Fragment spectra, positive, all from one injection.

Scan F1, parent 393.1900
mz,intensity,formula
213.1277,38,C15H17O+ loss of C6H12O6
227.1073,33,C15H15O2+ loss of C6H14O5
241.1223,34,C16H17O2+ loss of C5H12O5
255.1378,41,C17H19O2+ loss of C4H10O5
269.1531,35,C18H21O2+ loss of C3H8O5
297.1488,45,C19H21O3+ loss of C2H8O4
315.1595,60,C19H23O4+ loss of C2H6O3
333.1711,36,C19H25O5+ loss of C2H4O2
375.1822,50,C21H27O6+ loss of H2O
393.1918,100,C21H29O7+ (precursor)
Call: Ion C21H29O7+, likely [M+H]+ of C21H28O7; structure open. Estimated probability 0.88. Elutes at 7.1 min.

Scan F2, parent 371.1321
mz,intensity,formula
101.0600,35,C5H9O2+
215.1070,10,C14H15O2+ loss of CH9NaO7
225.0737,10,C9H14NaO5+ loss of C6H10O4
261.1117,10,
271.0786,50,C10H16NaO7+ loss of C5H8O2
275.1274,11,
293.1381,12,
297.0583,12,C11H14NaO8+ loss of C4H10O
325.1262,21,C14H22NaO7+ loss of CH2O2
371.1314,100,C15H24NaO9+ (precursor)
Call: Ion C15H24NaO9+, likely [M+Na]+ of C15H24O9; structure open. This scan alone may not settle the call. Estimated probability 0.80. Elutes at 7.1 min.

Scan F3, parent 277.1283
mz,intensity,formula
101.0234,13,C4H5O3+ loss of C8H16O4
119.0340,12,C4H7O4+ loss of C8H14O3
129.0183,100,C5H5O4+ loss of C7H16O3
139.0027,6,
143.0341,80,C6H7O4+ loss of C6H14O3
157.0134,3,
171.0290,5,
185.0811,53,C9H13O4+ loss of C3H8O3
217.1070,4,C10H17O5+ loss of C2H4O2
Call: [M+H]+ of C12H20O7; best candidate, uncertain: CCCCOC(=O)CC(O)(CC(=O)OC)C(=O)OC. Likely class: Carboxylic acids and derivatives. Estimated probability 0.50. Elutes at 7.2 min.
Possible structures for C12H20O7 [M+H]+ (probability): CCCCOC(=O)CC(O)(CC(=O)OC)C(=O)OC (0.50) | none of these (0.50)

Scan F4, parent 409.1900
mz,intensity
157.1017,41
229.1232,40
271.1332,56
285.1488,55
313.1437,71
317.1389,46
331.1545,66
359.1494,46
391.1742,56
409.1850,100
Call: Probably not a sample metabolite as such: calcium adduct ion, CaC17H36NO5Cl+. Estimated probability 0.63. Elutes at 7.2 min.

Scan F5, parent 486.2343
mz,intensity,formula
89.0599,52,C4H9O2+
99.0442,100,C5H7O2+
117.0548,15,C5H9O3+
133.0861,34,C6H13O3+
313.1434,14,
359.1497,14,C20H23O6+ loss of C3H13NO4
373.1636,15,C21H25O6+ loss of C2H11NO4
391.1758,16,C21H27O7+ loss of C2H9NO3
419.1685,18,
451.1974,17,C23H31O9+ loss of H2O + NH3
Call: Ion C23H36NO10+, likely [M+NH4]+ of C23H32O10; structure open. Estimated probability 0.85. Elutes at 7.2 min.

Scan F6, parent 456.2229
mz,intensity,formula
89.0599,50,C4H9O2+
99.0442,100,C5H7O2+
117.0548,76,C5H9O3+
141.0914,47,C8H13O2+
198.1493,68,C11H20NO2+
210.1493,64,C12H20NO2+
361.1649,54,C20H25O6+ loss of C2H9NO3
389.1594,64,C21H25O7+ loss of CH9NO2
407.1730,48,
421.1858,58,C22H29O8+ loss of H2O + NH3
Call: Ion formula probably C22H34NO9+. Estimated probability 0.87. Elutes at 7.2 min.

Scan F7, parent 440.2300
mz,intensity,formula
313.1434,56,C19H21O4+ loss of C3H13NO4
327.1595,75,C20H23O4+ loss of C2H11NO4
345.1709,82,C20H25O5+ loss of C2H9NO3
359.1856,59,C21H27O5+ loss of CH7NO3
373.1663,72,C21H25O6+ loss of CH9NO2
387.1807,66,C22H27O6+ loss of 2 H2O + NH3
391.1786,73,
405.1523,60,
405.1968,100,
423.2124,56,
Call: Ion C22H34NO8+, likely [M+NH4]+ of C22H30O8; structure open. Estimated probability 0.96. Elutes at 7.2 min.

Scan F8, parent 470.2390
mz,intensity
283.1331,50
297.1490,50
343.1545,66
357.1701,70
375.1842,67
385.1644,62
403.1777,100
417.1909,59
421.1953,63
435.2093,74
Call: Ion C23H36NO9+, likely [M+NH4]+ of C23H32O9; structure open. Elutes at 7.2 min.

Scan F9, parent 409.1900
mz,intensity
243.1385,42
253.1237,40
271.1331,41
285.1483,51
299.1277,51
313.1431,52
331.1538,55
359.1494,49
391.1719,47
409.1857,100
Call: Probably not a sample metabolite as such: calcium adduct ion, CaC17H36NO5Cl+. Estimated probability 0.66. Elutes at 7.3 min.

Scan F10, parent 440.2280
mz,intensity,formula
99.0442,100,C5H7O2+
301.1434,59,
329.1380,56,C19H21O5+ loss of C3H13NO3
333.1333,58,
347.1492,75,C19H23O6+ loss of C3H11NO2
375.1430,64,
375.1815,69,C21H27O6+ loss of CH7NO2
393.1484,71,
393.2003,55,
407.1637,84,
Call: Ion formula probably C22H34NO8+. Estimated probability 0.81. Elutes at 7.3 min.

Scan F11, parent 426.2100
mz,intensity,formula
285.1485,45,C18H21O3+ loss of C3H11NO5
313.1433,56,C19H21O4+ loss of C2H11NO4
331.1537,58,C19H23O5+ loss of C2H9NO3
345.1700,45,C20H25O5+ loss of CH7NO3
359.1491,58,C20H23O6+ loss of CH9NO2
363.1815,45,C20H27O6+ loss of CH5NO2
373.1641,42,C21H25O6+ loss of 2 H2O + NH3
377.1594,63,C20H25O7+ loss of CH7NO
391.1739,100,
409.1867,67,C21H29O8+ loss of NH3
Call: Ion C21H32NO8+, likely [M+NH4]+ of C21H28O8; structure open. Estimated probability 0.95. Elutes at 7.4 min.

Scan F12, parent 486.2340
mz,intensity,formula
89.0599,51,C4H9O2+
99.0442,100,C5H7O2+
133.0862,35,C6H13O3+
313.1439,11,
341.1389,11,C20H21O5+ loss of C3H15NO5
359.1488,11,C20H23O6+ loss of C3H13NO4
373.1651,11,C21H25O6+ loss of C2H11NO4
419.1683,17,
437.1817,13,C22H29O9+ loss of CH7NO
451.1937,11,
Call: Ion C23H36NO10+, likely [M+NH4]+ of C23H32O10; structure open. Estimated probability 0.85. Elutes at 7.4 min.

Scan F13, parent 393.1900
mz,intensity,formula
99.0442,25,C5H7O2+
241.1228,28,C16H17O2+ loss of C5H12O5
255.1377,30,C17H19O2+ loss of C4H10O5
269.1537,27,C18H21O2+ loss of C3H8O5
297.1485,35,C19H21O3+ loss of C2H8O4
315.1591,39,C19H23O4+ loss of C2H6O3
343.1545,34,C20H23O5+ loss of CH6O2
361.1656,30,C20H25O6+ loss of CH4O
375.1806,34,C21H27O6+ loss of H2O
393.1907,100,C21H29O7+ (precursor)
Call: Ion C21H29O7+, likely [M+H]+ of C21H28O7; structure open. Estimated probability 0.85. Elutes at 7.4 min.

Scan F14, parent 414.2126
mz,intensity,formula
259.1332,47,
287.1277,64,C17H19O4+ loss of C3H13NO4
301.1432,68,C18H21O4+ loss of C2H11NO4
319.1537,86,C18H23O5+ loss of C2H9NO3
329.1377,50,C19H21O5+ loss of CH11NO3
333.1698,46,C19H25O5+ loss of CH7NO3
347.1492,78,C19H23O6+ loss of CH9NO2
365.1592,99,C19H25O7+ loss of CH7NO
379.1739,100,
397.1860,56,C20H29O8+ loss of NH3
Call: Ion C20H32NO8+, likely [M+NH4]+ of C20H28O8; structure open. Estimated probability 0.94. Elutes at 7.4 min.

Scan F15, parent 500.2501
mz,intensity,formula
89.0599,56,C4H9O2+
99.0442,100,C5H7O2+
133.0858,43,C6H13O3+
327.1585,41,
355.1544,47,C21H23O5+ loss of C3H15NO5
373.1673,43,
387.1833,51,
405.1969,37,
433.1879,60,C23H29O8+ loss of CH9NO2
465.2248,44,
Call: Ion formula probably C24H38NO10+. Estimated probability 0.57. Elutes at 7.4 min.

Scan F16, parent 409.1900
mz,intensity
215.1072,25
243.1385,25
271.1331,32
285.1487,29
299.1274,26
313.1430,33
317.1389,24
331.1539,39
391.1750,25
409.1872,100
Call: Probably not a sample metabolite as such: calcium adduct ion, CaC17H36NO5Cl+. Estimated probability 0.66. Elutes at 7.4 min.

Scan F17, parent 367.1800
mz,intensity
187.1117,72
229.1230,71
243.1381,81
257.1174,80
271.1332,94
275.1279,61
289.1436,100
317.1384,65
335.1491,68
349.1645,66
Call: Probably not a sample metabolite as such: calcium adduct ion, CaC18H31O5+. Estimated probability 0.52. Elutes at 7.4 min.

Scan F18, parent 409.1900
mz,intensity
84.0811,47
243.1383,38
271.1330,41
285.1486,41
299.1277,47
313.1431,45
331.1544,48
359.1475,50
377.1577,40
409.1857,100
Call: Probably not a sample metabolite as such: calcium adduct ion, CaC17H36NO5Cl+. Estimated probability 0.66. Elutes at 7.5 min.

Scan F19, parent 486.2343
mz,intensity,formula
299.1275,52,
313.1431,69,
341.1391,59,C20H21O5+ loss of C3H15NO5
359.1493,83,C20H23O6+ loss of C3H13NO4
373.1647,61,C21H25O6+ loss of C2H11NO4
377.1585,54,C20H25O7+ loss of C3H11NO3
391.1771,66,C21H27O7+ loss of C2H9NO3
419.1692,100,C22H27O8+ loss of CH9NO2
437.1793,61,C22H29O9+ loss of CH7NO
451.1948,75,
Call: Ion formula probably C23H36NO10+. Estimated probability 0.81. Elutes at 7.6 min.

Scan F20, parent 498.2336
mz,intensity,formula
99.0442,61,C5H7O2+
325.1433,51,
343.1538,51,
357.1706,61,C21H25O5+ loss of C3H11NO5
371.1474,55,
385.1629,57,
403.1726,72,
431.1644,100,
449.1758,80,
463.1924,90,
Call: Ion C24H36NO10+, likely [M+NH4]+ of C24H32O10; structure open. This scan alone may not settle the call. Estimated probability 0.93. Elutes at 7.6 min.

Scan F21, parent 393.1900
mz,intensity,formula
209.1336,30,C16H17+ loss of C5H12O7
255.1385,42,C17H19O2+ loss of C4H10O5
269.1540,38,C18H21O2+ loss of C3H8O5
297.1492,40,C19H21O3+ loss of C2H8O4
301.1443,35,C18H21O4+ loss of C3H8O3
315.1590,55,C19H23O4+ loss of C2H6O3
343.1551,42,C20H23O5+ loss of CH6O2
361.1657,37,C20H25O6+ loss of CH4O
375.1805,36,C21H27O6+ loss of H2O
393.1901,100,C21H29O7+ (precursor)
Call: Ion C21H29O7+, likely [M+H]+ of C21H28O7; structure open. Estimated probability 0.88. Elutes at 7.6 min.

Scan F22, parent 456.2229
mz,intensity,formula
117.0546,86,C5H9O3+
283.1335,59,
301.1439,58,
329.1392,77,C19H21O5+ loss of C3H13NO4
343.1555,68,C20H23O5+ loss of C2H11NO4
347.1501,55,C19H23O6+ loss of C3H11NO3
361.1657,88,C20H25O6+ loss of C2H9NO3
389.1576,88,
407.1687,100,
421.1816,90,
Call: Ion C22H34NO9+, likely [M+NH4]+ of C22H30O9; structure open. Estimated probability 0.92. Elutes at 7.7 min.

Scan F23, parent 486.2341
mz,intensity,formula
89.0599,89,C4H9O2+
133.0862,71,C6H13O3+
331.1542,67,
359.1494,80,C20H23O6+ loss of C3H13NO4
373.1630,72,
391.1743,75,C21H27O7+ loss of C2H9NO3
419.1664,100,
437.1798,79,C22H29O9+ loss of CH7NO
451.1964,66,C23H31O9+ loss of H2O + NH3
454.2725,84,
Call: Composition C23H36NO10+; not identified further. Estimated probability 1.00. Elutes at 7.7 min.

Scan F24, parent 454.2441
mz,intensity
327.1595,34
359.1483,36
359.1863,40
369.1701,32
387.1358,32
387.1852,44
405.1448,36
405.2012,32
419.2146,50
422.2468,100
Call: Ion C23H36NO8+, likely [M+NH4]+ of C23H32O8; structure open. Elutes at 7.7 min.

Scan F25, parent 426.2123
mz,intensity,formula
271.1333,46,
285.1486,50,C18H21O3+ loss of C3H11NO5
299.1276,45,C18H19O4+ loss of C3H13NO4
313.1432,53,C19H21O4+ loss of C2H11NO4
331.1539,89,C19H23O5+ loss of C2H9NO3
349.1647,46,C19H25O6+ loss of C2H7NO2
359.1488,81,C20H23O6+ loss of CH9NO2
377.1587,88,C20H25O7+ loss of CH7NO
391.1732,100,
409.1852,59,C21H29O8+ loss of NH3
Call: Ion C21H32NO8+, likely [M+NH4]+ of C21H28O8; structure open. Estimated probability 0.97. Elutes at 7.7 min.

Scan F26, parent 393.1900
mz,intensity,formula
255.1382,35,C17H19O2+ loss of C4H10O5
269.1537,33,C18H21O2+ loss of C3H8O5
283.1329,27,C18H19O3+ loss of C3H10O4
287.1644,27,C18H23O3+ loss of C3H6O4
297.1483,34,C19H21O3+ loss of C2H8O4
301.1432,28,C18H21O4+ loss of C3H8O3
315.1591,46,C19H23O4+ loss of C2H6O3
343.1545,35,C20H23O5+ loss of CH6O2
375.1805,34,C21H27O6+ loss of H2O
393.1902,100,C21H29O7+ (precursor)
Call: Ion C21H29O7+, likely [M+H]+ of C21H28O7; structure open. Estimated probability 0.86. Elutes at 7.7 min.

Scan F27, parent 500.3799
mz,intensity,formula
99.0805,4,C6H11O+
101.0962,3,
115.0754,12,C6H11O2+
117.0911,100,C6H13O2+
175.1331,41,C9H19O3+
192.1383,4,
233.1750,13,C12H25O4+
447.3474,9,
451.2035,4,
483.3537,6,C24H51O9+ loss of NH3
Call: [M+NH4]+ of C24H50O9, probably PPG (8), CC(O)COC(C)COC(C)COC(C)COC(C)COC(C)COC(C)COC(C)CO. Likely class: Organooxygen compounds. Estimated probability 0.75. Elutes at 7.8 min.
Possible structures for C24H50O9 [M+NH4]+ (probability): PPG (8), CC(O)COC(C)COC(C)COC(C)COC(C)COC(C)COC(C)COC(C)CO (0.75) | OCCCOCCCOCCCOCCCOCCCOCCCOCCCOCCCO (0.05) | CC(O)COC(C)COC(C)COC(C)COCC(C)OCC(C)OCC(C)OCC(C)O (0.04) | none of these (0.16)

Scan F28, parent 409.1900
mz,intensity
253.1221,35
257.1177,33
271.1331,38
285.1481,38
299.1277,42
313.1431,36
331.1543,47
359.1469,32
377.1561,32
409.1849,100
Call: Probably not a sample metabolite as such: calcium adduct ion, CaC17H36NO5Cl+. Estimated probability 0.66. Elutes at 7.8 min.

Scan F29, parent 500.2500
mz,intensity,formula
115.0754,20,C6H11O2+
117.0911,100,C6H13O2+
131.0706,8,C6H11O3+
175.1332,45,C9H19O3+
233.1748,16,C12H25O4+
355.1546,8,C21H23O5+ loss of C3H15NO5
415.1751,8,C23H27O7+ loss of CH11NO3
433.1855,10,C23H29O8+ loss of CH9NO2
447.3469,12,
451.2023,8,
Call: Ion formula probably C24H38NO10+. The call may need more than this one scan. Estimated probability 0.74. Elutes at 7.8 min.

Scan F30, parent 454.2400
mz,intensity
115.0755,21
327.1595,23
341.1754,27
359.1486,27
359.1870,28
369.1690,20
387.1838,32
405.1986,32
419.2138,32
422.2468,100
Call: By mass alone: 115.0755 C6H11O2+. Elutes at 7.9 min.

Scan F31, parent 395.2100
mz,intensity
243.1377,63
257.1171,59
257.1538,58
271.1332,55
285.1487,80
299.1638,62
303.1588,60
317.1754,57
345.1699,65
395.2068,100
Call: Probably not a sample metabolite as such: calcium adduct ion, CaC15H35N2O7+. Estimated probability 0.69. Elutes at 7.9 min.

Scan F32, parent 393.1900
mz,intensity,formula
227.1430,37,C16H19O+ loss of C5H10O6
255.1383,45,C17H19O2+ loss of C4H10O5
283.1333,44,C18H19O3+ loss of C3H10O4
297.1492,43,C19H21O3+ loss of C2H8O4
301.1442,37,C18H21O4+ loss of C3H8O3
315.1597,68,C19H23O4+ loss of C2H6O3
343.1553,42,C20H23O5+ loss of CH6O2
347.1853,60,C20H27O5+ loss of CH2O2
361.1654,44,C20H25O6+ loss of CH4O
393.1914,100,C21H29O7+ (precursor)
Call: Ion C21H29O7+, likely [M+H]+ of C21H28O7; structure open. Estimated probability 0.86. Elutes at 7.9 min.

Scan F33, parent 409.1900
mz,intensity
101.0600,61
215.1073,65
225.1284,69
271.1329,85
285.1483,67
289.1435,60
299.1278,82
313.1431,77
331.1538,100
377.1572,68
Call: Probably not a sample metabolite as such: calcium adduct ion, CaC17H36NO5Cl+. Estimated probability 0.66. Elutes at 8.0 min.

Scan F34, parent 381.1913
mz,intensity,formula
79.0545,57,C6H7+
81.0701,96,C6H9+
93.0700,100,C7H9+
95.0856,62,C7H11+
105.0700,72,C8H9+
107.0857,55,C8H11+
121.0649,57,C8H9O+
121.1013,67,C9H13+
133.1013,58,C10H13+
177.1275,83,C12H17O+
Call: Ion formula probably C20H29O7+. Estimated probability 0.78. Elutes at 8.1 min.

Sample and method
Organism listed for the study: Coral reef
This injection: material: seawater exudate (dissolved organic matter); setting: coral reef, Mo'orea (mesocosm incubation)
Dataset: IIN - Coral Reef Metabolites Moorea
Repository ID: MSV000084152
